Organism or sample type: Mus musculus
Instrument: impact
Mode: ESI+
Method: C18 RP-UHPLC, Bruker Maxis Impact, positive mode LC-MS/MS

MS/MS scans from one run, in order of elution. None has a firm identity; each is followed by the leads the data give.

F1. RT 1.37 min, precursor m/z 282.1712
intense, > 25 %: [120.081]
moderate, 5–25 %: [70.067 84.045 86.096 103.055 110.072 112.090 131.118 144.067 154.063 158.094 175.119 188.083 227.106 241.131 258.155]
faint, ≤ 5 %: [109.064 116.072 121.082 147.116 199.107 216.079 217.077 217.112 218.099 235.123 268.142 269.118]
Low-mass fragments fit 86.096 C5H12N+, 84.045 C4H6NO+. Ranked ion formulas (unconfirmed): C15H24NO4+ 0.10.

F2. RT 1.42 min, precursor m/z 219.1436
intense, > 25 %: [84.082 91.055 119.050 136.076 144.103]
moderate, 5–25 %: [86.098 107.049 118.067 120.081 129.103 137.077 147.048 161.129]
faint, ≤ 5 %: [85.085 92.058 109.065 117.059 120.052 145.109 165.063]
Ranked ion formulas (unconfirmed): C8H19N4O3+ 0.41.

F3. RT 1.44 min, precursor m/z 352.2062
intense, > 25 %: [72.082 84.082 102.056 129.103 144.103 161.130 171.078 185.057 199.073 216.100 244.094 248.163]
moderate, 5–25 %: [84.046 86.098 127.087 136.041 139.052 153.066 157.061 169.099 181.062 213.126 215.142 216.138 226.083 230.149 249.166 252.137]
Low-mass fragments fit 129.103 C6H13N2O+, 102.056 C4H8NO2+, 86.098 C5H12N+, 84.082 C5H10N+, 72.082 C4H10N+.
